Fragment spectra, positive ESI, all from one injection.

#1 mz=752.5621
95.053 6
119.055 8
121.073 5
123.088 3
129.027 2
131.059 3
133.074 3
157.077 3
161.109 3
171.097 4
173.108 2
175.125 3
184.052 8
203.161 10
269.211 7 C16H29O3+
294.306 9
307.290 13
308.293 3
312.318 3
330.270 4
361.265 100
362.268 26
363.275 3
392.286 26
393.292 5
611.540 7 C41H71O3+
612.540 4
752.557 3 C43H79NO7P+ precursor
Interpretation: Ion formula probably C43H79NO7P+. A better scan would help confirm this. Confidence 0.73. RT 735 s.

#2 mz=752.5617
91.021 4
97.069 3
105.040 3
107.055 4
119.057 7
121.072 3
131.059 3
133.075 5
145.076 3
159.093 3
161.109 3
163.124 3
203.160 11
269.214 6
294.302 8
307.287 12
308.290 6
330.267 3
349.190 14
361.265 100
362.268 26
363.271 3
392.286 30
393.291 8
466.326 4
611.540 9 C41H71O3+
612.545 5
752.565 3 C43H79NO7P+ precursor
Interpretation: Tentatively the lipid PE O-38:5 (C43H78NO7P, [M+H]+). A better scan would help confirm this. Confidence 0.68. RT 727 s.

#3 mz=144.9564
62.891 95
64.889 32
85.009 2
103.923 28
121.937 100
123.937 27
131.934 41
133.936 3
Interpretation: Likely inorganic or metal-containing ion. Confidence 0.80. RT 732 s.

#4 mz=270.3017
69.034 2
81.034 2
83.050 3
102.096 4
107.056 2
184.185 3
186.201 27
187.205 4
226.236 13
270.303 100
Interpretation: Fragments with one fitting formula: 69.034 C4H5O+. RT 675 s.

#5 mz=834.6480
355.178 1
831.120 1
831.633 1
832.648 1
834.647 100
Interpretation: Ion formula probably C47H89NNaO9+. This ion alone may not settle the call. RT 673 s.

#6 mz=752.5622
91.020 4
93.035 4
95.053 3
119.057 4
121.073 5
129.028 6
133.074 5
135.089 4
147.092 4
157.076 4
184.052 4
203.160 10
226.935 5
269.210 5 C16H29O3+
294.303 14
307.286 14
321.306 4
330.269 3
361.265 100
362.270 29
392.286 24
393.289 6
466.330 4
546.255 8
611.538 10 C41H71O3+
612.549 6 C37H75NO3P+
687.482 6
689.499 23
Interpretation: Tentatively the lipid PE O-38:5 (C43H78NO7P, [M+H]+). A better scan would help confirm this. Confidence 0.59. RT 732 s.

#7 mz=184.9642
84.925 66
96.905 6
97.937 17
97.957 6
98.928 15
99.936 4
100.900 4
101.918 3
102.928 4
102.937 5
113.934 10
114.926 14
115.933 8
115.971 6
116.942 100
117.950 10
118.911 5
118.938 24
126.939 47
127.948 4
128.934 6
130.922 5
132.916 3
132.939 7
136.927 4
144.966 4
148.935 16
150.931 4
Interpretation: Likely inorganic or metal-containing ion. Confidence 0.80. RT 739 s.

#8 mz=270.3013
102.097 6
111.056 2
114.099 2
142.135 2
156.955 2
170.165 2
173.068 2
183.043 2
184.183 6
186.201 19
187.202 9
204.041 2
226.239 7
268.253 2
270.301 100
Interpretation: Unassigned. RT 685 s.

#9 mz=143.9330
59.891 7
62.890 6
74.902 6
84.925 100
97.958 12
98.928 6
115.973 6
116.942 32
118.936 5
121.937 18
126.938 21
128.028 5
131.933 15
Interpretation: Likely inorganic or metal-containing ion. Confidence 0.80. RT 738 s.

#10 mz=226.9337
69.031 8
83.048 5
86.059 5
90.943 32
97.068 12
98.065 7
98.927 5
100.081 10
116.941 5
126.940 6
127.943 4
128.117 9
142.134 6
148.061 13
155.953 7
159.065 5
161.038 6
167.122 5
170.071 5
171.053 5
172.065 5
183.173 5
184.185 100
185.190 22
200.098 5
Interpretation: Likely inorganic or metal-containing ion. A better scan would help confirm this. Confidence 0.78. RT 731 s.

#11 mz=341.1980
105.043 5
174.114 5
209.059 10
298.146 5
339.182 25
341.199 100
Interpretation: Formula candidates: C19H25N4O2+ (56% of fragment height). RT 669 s.

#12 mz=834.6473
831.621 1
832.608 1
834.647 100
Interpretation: Ion formula probably C47H89NNaO9+. This ion alone may not settle the call. RT 670 s.

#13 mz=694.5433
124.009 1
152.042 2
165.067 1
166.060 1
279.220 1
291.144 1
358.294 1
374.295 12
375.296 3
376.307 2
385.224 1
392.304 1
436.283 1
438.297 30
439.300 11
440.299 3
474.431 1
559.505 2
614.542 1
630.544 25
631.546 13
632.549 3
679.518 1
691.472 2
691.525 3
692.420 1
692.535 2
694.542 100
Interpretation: Likely inorganic or metal-containing ion. A better scan would help confirm this. Confidence 0.76. RT 642 s.

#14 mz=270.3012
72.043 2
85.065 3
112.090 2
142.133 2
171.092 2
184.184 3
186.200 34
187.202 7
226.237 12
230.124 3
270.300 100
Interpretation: No confident match or formula. RT 657 s.

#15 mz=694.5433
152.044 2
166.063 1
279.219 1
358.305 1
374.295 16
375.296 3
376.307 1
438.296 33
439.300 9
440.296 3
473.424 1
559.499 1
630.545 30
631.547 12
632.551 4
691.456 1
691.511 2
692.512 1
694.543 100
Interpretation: Likely inorganic or metal-containing ion. A better scan would help confirm this. Confidence 0.77. RT 644 s.

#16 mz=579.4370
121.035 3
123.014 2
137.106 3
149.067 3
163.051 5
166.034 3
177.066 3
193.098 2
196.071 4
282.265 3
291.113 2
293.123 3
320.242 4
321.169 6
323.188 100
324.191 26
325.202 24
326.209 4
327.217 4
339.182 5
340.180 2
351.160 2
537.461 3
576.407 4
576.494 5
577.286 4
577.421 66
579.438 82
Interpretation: Formula candidates: C33H59N2O6+ (45% of fragment height). RT 634 s.

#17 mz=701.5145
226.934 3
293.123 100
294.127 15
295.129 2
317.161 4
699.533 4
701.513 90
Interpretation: Formula candidates: C38H73N2O7S+ (65% of fragment height). RT 727 s.

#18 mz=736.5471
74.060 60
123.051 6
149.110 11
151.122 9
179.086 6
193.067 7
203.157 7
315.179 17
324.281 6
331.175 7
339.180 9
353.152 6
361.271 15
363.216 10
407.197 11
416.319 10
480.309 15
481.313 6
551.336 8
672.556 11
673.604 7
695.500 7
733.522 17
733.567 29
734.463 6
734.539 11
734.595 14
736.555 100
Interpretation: Fragments with one fitting formula: 74.060 C3H8NO+. RT 664 s.

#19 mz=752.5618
93.036 3
95.052 4
105.039 3
107.055 4
119.056 5
121.072 4
129.027 6
133.073 5
135.090 4
147.091 4
157.078 3
171.093 4
203.159 13
269.212 7 C16H29O3+
294.303 10
307.287 13
308.291 3
330.269 3
349.189 5
361.265 100
362.267 25
363.271 4
392.285 27
393.290 7
611.540 8 C41H71O3+
612.542 3
689.496 5
752.557 3 C43H79NO7P+ precursor
Interpretation: Tentatively the lipid PE O-38:5 (C43H78NO7P, [M+H]+). A better scan would help confirm this. Confidence 0.66. RT 730 s.

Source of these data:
Organism: Sarcophyton glaucum
MS platform: maXis
Extract: dichloromethane-methanol (1:1)
Latitude and longitude as deposited: 7.54 N, 134.47 E
Method: C18 reverse phase, ESI positive, maXis
Material: soft coral tissue, dried
Genotype: clade D
Study: Sarcophyton coral samples from Palau
Keywords: coral
